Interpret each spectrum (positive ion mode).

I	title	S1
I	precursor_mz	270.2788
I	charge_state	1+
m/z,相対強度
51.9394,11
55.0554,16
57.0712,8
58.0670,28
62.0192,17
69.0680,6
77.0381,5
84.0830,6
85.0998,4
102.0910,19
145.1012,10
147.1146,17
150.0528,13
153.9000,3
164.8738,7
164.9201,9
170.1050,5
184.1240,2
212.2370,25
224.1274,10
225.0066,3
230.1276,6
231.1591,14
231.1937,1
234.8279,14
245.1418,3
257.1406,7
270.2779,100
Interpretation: Tentative composition C17H36NO+. May be an in-source fragment. It comes off at 2.1 min.

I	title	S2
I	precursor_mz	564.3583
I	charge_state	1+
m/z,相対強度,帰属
71.0872,7,
73.0276,7,C3H5O2+
89.0595,100,C4H9O2+
133.0841,43,
134.0920,11,
177.1114,6,C8H17O4+
178.1146,4,
219.1216,7,C10H19O5+
248.0350,9,
265.1641,8,C12H25O6+
367.2446,6,
451.1197,5,
500.7285,8,
519.9916,5,
547.3329,19,C24H51O13+ loss of NH3
549.3361,12,
Interpretation: Likely dodecaethylene glycol, OCCOCCOCCOCCOCCOCCOCCOCCOCCOCCOCCOCCO (C24H50O13, [M+NH4]+). A better scan would help confirm this. It comes off at 2.1 min.
Chance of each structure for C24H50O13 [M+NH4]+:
dodecaethylene glycol, OCCOCCOCCOCCOCCOCCOCCOCCOCCOCCOCCOCCO: 0.77
OCCOCCOCCOCCOCCOCCCCOCCOCCOCCOCCOCCOO: 0.07
COC(COCCOCCOCCOCCOCCOCCOCCOCCOCCOCCO)OC: 0.05
not listed: 0.11

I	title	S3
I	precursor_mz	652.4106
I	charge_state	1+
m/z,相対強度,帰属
59.9900,11,
73.0277,81,C3H5O2+
80.0557,84,
87.0434,24,C4H7O2+
89.0601,100,C4H9O2+
145.0175,13,
146.1167,11,
167.0455,23,
212.1136,3,
223.0260,18,
278.9962,4,
456.6721,3,
Interpretation: Likely HO-PEG14-OH, OCCOCCOCCOCCOCCOCCOCCOCCOCCOCCOCCOCCOCCOCCO (C28H58O15, [M+NH4]+). It comes off at 2.1 min.
Chance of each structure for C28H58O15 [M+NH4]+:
HO-PEG14-OH, OCCOCCOCCOCCOCCOCCOCCOCCOCCOCCOCCOCCOCCOCCO: 0.83
not listed: 0.17

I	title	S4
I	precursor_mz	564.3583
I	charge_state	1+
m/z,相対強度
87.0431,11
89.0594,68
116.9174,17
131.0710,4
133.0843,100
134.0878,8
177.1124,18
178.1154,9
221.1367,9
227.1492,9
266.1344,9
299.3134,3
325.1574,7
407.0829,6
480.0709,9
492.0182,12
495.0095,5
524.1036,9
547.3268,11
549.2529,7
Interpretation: The ion is C24H54NO13+. A better scan would help confirm this. Much of the strong signal is not assigned to this ion. It comes off at 2.1 min.

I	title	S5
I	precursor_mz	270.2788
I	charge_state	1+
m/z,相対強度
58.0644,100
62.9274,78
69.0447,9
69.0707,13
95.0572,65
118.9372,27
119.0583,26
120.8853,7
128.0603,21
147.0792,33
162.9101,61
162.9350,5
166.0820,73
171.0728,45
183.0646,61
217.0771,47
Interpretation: The ion is C17H36NO+. A better scan would help confirm this. Much of the strong signal is not assigned to this ion. It comes off at 2.1 min.

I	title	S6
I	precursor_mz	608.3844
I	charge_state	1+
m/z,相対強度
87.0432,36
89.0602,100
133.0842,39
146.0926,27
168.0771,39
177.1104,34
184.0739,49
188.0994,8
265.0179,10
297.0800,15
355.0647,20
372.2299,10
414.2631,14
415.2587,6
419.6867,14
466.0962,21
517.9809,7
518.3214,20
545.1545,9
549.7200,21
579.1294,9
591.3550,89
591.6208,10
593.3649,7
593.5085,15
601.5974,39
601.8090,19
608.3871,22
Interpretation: Precursor loses NH3 to 591.3550. Fragments with one fitting formula: 89.0602 C4H9O2+, 87.0432 C4H7O2+. Often a marker: 89.0602 (polyethylene glycol unit); isomers are possible. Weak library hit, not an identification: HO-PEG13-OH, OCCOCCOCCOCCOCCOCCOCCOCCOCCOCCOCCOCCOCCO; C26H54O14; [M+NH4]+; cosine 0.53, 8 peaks. It comes off at 2.1 min.

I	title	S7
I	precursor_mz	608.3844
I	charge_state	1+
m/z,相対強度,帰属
57.0701,26,C4H9+
59.0477,15,
73.0302,8,
84.0789,29,
89.0596,100,C4H9O2+
205.1771,9,
224.8325,8,
267.0011,6,
271.2780,8,
282.2727,6,
353.0860,17,
551.2979,8,
Interpretation: Likely HO-PEG13-OH, OCCOCCOCCOCCOCCOCCOCCOCCOCCOCCOCCOCCOCCO (C26H54O14, [M+NH4]+). It comes off at 2.1 min.
Chance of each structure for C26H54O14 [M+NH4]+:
HO-PEG13-OH, OCCOCCOCCOCCOCCOCCOCCOCCOCCOCCOCCOCCOCCO: 0.87
not listed: 0.13

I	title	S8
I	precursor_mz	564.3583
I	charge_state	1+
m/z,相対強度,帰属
69.0328,19,C4H5O+
73.0282,84,C3H5O2+
89.0596,100,C4H9O2+
89.0871,4,
102.0920,88,
107.0831,63,
133.0851,45,C6H13O3+
216.0648,26,C12H10NO3+
372.1149,16,
399.7121,38,
413.0121,22,
504.0538,29,
507.2726,6,
525.0831,7,
558.2237,82,
Interpretation: Tentative composition C24H54NO13+. It comes off at 2.1 min.

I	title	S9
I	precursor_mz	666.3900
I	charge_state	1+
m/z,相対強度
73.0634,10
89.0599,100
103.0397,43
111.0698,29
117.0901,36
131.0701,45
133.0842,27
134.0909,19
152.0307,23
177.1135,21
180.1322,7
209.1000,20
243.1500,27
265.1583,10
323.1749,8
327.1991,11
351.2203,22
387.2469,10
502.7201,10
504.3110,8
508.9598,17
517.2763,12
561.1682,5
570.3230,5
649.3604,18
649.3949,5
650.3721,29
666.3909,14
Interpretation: Precursor loses NH3 to 649.3604. Fragments with one fitting formula: 103.0397 C4H7O3+, 89.0599 C4H9O2+. Often a marker: 89.0599 (polyethylene glycol unit); isomers are possible. It comes off at 2.1 min.

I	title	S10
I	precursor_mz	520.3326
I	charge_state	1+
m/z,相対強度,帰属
89.0590,100,C4H9O2+
133.0855,48,C6H13O3+
178.1155,6,
298.3066,15,
299.3143,9,
300.8311,7,
386.7796,6,
445.2089,10,
461.8178,4,
487.2924,12,
491.7168,10,
501.7688,7,
504.3113,14,
Interpretation: C22H46O12, seen as [M+NH4]+; assigned to undecaethylene glycol, OCCOCCOCCOCCOCCOCCOCCOCCOCCOCCOCCO. A better scan would help confirm this. It comes off at 2.1 min.
Chance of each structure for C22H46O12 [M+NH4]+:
undecaethylene glycol, OCCOCCOCCOCCOCCOCCOCCOCCOCCOCCOCCO: 0.92
not listed: 0.08

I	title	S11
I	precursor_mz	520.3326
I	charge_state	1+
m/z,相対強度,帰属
59.0495,35,C3H7O+
87.0428,31,
89.0597,100,C4H9O2+
123.0432,23,C7H7O2+
133.0845,14,
168.1348,29,
212.1120,3,
381.9601,10,
383.2389,19,
495.2845,8,
Interpretation: Likely undecaethylene glycol, OCCOCCOCCOCCOCCOCCOCCOCCOCCOCCOCCO (C22H46O12, [M+NH4]+). It comes off at 2.1 min.
Chance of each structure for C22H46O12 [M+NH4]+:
undecaethylene glycol, OCCOCCOCCOCCOCCOCCOCCOCCOCCOCCOCCO: 0.83
not listed: 0.17

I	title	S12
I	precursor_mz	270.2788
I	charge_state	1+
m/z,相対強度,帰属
51.9393,22,
53.0387,15,C4H5+
56.0502,28,C3H6N+
58.0654,100,C3H8N+
89.0389,10,
130.0742,15,
171.0961,5,
179.0855,5,
Interpretation: Tentative composition C17H36NO+. It comes off at 2.1 min.

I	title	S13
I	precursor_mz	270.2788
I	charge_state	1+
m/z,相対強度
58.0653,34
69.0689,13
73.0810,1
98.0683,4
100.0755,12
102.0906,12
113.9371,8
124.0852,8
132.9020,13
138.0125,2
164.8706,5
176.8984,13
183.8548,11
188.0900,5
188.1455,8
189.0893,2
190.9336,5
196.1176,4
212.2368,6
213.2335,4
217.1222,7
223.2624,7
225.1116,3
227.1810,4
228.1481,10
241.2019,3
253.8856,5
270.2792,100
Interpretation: Tentative composition C17H36NO+. It comes off at 2.1 min.

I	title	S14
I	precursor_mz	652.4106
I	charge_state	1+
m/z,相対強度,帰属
73.0279,100,C3H5O2+
73.0647,51,C4H9O+
74.0607,41,
75.0325,29,
89.0593,97,C4H9O2+
90.0656,20,
91.0743,20,
118.0919,48,
133.0843,59,
218.0444,6,C11H8NO4+
246.1495,8,C15H20NO2+
358.9749,30,
492.7347,6,
538.7476,14,
569.3168,7,
575.4002,5,
Interpretation: Tentative composition C28H62NO15+. It comes off at 2.1 min.

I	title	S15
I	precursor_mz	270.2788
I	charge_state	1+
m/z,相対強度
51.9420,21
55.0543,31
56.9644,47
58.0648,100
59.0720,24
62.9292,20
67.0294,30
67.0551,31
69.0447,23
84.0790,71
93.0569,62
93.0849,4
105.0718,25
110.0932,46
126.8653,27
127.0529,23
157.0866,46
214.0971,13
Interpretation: The ion is C17H36NO+. A better scan would help confirm this. Much of the strong signal is not assigned to this ion. It comes off at 2.1 min.

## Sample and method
Instrument: 6545 Q-TOF LC/MS
Method: Agilent 6545 Q-TOF LC/MS
Run type: blank
Project: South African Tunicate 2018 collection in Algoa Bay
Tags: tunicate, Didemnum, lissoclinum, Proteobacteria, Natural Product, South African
